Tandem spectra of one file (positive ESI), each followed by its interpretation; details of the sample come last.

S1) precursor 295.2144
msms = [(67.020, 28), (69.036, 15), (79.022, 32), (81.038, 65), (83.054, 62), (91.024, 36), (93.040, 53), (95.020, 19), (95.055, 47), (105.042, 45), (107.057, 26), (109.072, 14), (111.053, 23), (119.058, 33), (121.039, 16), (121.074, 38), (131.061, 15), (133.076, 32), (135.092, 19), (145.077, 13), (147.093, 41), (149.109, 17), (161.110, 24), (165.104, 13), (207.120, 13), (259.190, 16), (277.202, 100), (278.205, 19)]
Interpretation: Mass differences fit H2O to 277.202. Small ions: 135.092 C8H11N2+, 133.076 C8H9N2+. Formula: undetermined. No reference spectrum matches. Retention 4.1 min.

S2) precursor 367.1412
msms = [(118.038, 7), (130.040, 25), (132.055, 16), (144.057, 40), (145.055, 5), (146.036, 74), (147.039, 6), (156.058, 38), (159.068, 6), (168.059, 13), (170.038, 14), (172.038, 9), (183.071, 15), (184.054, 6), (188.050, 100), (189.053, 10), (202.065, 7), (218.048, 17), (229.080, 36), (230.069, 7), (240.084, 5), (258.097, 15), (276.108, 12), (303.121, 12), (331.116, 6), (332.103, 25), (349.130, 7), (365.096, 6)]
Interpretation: Mass differences fit H2O + NH3 to 332.103. Small ions: 132.055 C7H6N3+, 130.040 C7H4N3+. Formula: undetermined. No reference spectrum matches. Retention 0.8 min.

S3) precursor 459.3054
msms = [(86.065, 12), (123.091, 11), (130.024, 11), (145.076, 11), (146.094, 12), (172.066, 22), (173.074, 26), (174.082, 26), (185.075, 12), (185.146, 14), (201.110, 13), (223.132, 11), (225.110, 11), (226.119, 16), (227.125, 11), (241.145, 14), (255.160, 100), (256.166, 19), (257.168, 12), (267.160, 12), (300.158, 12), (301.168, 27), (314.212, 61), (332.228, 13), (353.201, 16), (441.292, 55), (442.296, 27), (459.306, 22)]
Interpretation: Mass differences fit H2O to 441.292. Small ions: 145.076 C9H9N2+. Formula: undetermined. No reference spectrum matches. Retention 3.5 min.

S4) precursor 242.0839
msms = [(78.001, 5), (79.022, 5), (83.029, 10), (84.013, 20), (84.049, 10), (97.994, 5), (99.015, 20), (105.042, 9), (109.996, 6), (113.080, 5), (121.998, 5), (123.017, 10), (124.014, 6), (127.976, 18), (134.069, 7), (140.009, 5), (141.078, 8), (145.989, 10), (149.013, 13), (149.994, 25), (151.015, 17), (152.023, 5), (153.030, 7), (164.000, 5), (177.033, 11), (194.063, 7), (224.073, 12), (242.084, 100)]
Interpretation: Mass differences fit H2O to 224.073. Formula: undetermined. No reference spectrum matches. Retention 0.7 min.

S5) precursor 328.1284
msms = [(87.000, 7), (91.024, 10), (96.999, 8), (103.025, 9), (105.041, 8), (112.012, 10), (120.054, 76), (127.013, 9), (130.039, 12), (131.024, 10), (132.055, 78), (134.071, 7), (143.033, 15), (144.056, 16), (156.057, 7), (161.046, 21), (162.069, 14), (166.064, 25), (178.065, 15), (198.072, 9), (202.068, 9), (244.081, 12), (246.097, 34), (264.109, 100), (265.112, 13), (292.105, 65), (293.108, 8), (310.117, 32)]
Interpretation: Mass differences fit H2O to 310.117. Small ions: 134.071 C7H8N3+, 132.055 C7H6N3+, 130.039 C7H4N3+. Formula: undetermined. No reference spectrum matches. Retention 0.6 min.

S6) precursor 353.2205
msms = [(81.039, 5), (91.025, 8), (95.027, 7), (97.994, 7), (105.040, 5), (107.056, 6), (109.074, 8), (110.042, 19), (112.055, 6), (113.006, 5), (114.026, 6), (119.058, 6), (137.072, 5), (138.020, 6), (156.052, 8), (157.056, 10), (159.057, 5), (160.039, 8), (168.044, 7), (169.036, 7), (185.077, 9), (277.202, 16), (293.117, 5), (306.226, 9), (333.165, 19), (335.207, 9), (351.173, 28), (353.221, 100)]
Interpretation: Ion formula probably C20H30N2NaO2+. This scan alone may not settle the call. Retention 4.1 min.

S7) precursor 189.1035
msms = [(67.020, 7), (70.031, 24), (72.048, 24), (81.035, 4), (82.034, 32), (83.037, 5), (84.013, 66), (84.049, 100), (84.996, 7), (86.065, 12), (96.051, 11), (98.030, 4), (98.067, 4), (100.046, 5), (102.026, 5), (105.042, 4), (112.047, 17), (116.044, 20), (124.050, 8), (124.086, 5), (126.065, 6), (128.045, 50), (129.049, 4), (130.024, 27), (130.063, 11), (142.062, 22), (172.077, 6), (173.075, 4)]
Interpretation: Formula: undetermined. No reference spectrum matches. Retention 0.4 min.

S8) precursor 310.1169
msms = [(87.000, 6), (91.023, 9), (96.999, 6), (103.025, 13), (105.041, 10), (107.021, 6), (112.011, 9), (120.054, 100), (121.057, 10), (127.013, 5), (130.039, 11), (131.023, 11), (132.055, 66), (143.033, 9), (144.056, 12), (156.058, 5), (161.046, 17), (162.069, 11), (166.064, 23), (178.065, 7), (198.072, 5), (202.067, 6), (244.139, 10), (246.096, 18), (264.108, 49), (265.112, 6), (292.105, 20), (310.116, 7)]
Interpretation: Mass differences fit H2O to 292.105. Small ions: 132.055 C7H6N3+. Formula: undetermined. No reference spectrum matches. Retention 0.5 min.

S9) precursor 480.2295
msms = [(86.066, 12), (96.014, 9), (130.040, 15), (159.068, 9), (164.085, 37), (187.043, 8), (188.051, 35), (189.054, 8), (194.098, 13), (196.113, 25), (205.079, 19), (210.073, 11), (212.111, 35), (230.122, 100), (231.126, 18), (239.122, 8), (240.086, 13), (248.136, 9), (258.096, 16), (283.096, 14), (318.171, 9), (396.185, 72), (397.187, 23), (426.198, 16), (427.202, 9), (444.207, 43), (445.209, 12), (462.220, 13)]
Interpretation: Mass differences fit 2 H2O to 444.207, 3 H2O to 426.198. Small ions: 130.040 C7H4N3+. Formula: undetermined. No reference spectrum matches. Retention 2.7 min.

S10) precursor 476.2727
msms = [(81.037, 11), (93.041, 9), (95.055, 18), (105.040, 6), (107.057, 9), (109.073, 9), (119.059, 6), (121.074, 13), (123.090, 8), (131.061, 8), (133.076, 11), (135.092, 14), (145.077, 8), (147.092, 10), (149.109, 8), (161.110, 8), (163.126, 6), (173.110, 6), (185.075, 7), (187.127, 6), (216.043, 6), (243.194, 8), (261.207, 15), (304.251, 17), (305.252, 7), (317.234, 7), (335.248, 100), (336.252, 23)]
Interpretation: Small ions: 147.092 C9H11N2+, 135.092 C8H11N2+, 133.076 C8H9N2+, 131.061 C8H7N2+. Formula: undetermined. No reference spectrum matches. Retention 4.1 min.

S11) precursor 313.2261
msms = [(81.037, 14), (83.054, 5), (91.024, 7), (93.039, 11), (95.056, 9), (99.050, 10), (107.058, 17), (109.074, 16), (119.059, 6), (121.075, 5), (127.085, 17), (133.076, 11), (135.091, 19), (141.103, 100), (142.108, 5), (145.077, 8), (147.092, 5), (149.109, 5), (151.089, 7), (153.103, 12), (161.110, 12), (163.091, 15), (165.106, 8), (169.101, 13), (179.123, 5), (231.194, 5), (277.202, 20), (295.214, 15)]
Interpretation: Mass differences fit H2O to 295.214. Small ions: 169.101 C13H13+, 141.103 C7H13N2O+, 135.091 C8H11N2+, 133.076 C8H9N2+. Formula: undetermined. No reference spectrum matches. Retention 4.1 min.

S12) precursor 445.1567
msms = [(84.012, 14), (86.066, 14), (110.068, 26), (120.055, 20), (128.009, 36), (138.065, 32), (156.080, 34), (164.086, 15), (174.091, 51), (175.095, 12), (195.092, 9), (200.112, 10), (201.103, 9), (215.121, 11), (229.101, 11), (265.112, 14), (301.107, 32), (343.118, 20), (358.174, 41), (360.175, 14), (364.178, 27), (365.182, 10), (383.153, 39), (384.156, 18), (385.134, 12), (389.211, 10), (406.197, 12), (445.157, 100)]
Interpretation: Mass differences fit C2H4O2 to 385.134. Small ions: 138.065 C6H8N3O+, 120.055 C6H6N3+. Formula: undetermined. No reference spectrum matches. Retention 2.6 min.

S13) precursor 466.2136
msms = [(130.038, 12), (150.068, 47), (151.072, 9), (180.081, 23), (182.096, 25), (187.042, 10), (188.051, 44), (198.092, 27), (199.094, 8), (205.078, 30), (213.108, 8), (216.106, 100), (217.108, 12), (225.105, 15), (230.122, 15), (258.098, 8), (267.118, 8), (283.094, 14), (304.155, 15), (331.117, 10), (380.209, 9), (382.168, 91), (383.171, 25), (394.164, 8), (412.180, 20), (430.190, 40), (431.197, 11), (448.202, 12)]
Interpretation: Mass differences fit H2O to 448.202, 2 H2O to 430.190, 3 H2O to 412.180. Formula: undetermined. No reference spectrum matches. Retention 2.5 min.

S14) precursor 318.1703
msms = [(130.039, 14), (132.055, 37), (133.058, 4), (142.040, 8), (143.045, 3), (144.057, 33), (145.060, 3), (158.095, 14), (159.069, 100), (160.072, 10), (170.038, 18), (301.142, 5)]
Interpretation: Ion formula probably C18H24NO4+. This scan alone may not settle the call. Retention 3.0 min.

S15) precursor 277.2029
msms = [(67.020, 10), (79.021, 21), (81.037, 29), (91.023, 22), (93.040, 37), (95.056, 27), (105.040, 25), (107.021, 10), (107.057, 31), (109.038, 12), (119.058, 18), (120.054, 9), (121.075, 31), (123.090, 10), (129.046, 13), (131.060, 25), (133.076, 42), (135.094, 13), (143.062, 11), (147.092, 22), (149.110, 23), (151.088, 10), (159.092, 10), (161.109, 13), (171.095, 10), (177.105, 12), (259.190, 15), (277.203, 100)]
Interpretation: Small ions: 159.092 C10H11N2+, 133.076 C8H9N2+, 131.060 C8H7N2+. Commonly read as 159.092 (tryptophan immonium), though other structures fit. Formula: undetermined. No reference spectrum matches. Retention 4.1 min.

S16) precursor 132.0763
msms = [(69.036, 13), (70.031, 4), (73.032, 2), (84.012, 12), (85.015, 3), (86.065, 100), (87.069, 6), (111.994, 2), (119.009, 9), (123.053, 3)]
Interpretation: Ion formula probably C4H10N3O2+. This scan alone may not settle the call. Some main peaks are unassigned, so the spectrum may be mixed. Retention 0.4 min.

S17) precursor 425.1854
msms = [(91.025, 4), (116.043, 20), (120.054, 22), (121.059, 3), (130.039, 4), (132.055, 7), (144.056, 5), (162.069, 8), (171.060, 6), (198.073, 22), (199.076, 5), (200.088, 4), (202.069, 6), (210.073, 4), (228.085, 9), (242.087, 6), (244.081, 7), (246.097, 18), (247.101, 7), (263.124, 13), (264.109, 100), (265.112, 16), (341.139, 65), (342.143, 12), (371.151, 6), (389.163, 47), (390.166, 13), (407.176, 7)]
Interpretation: Mass differences fit 2 H2O to 389.163. Small ions: 132.055 C7H6N3+. Formula: undetermined. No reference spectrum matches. Retention 2.5 min.

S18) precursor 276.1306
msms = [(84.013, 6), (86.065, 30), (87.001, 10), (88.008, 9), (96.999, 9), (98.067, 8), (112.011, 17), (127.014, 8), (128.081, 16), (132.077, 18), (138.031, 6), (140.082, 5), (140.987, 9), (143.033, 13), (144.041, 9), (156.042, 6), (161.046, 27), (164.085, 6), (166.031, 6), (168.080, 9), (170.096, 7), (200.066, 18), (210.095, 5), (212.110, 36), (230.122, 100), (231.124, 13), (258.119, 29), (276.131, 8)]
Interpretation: Mass differences fit H2O to 258.119. Formula: undetermined. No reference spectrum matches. Retention 0.4 min.

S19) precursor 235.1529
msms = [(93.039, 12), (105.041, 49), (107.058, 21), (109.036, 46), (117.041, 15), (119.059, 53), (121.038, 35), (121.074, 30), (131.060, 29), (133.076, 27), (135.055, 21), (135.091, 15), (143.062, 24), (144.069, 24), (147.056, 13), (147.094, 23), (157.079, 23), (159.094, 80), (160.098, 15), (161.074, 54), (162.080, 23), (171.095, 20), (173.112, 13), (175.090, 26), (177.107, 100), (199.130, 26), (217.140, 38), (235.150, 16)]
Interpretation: Small ions: 131.060 C8H7N2+. Formula: undetermined. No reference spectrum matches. Retention 3.9 min.

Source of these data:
Organism: Amanita muscaria subsp. flavivolvata
Instrument: impact HD
Material: mushroom fruiting body tissue
Setting: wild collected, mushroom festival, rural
Extract: methanol
Dataset: Mount Pisgah Mushrooms 2019 Samples
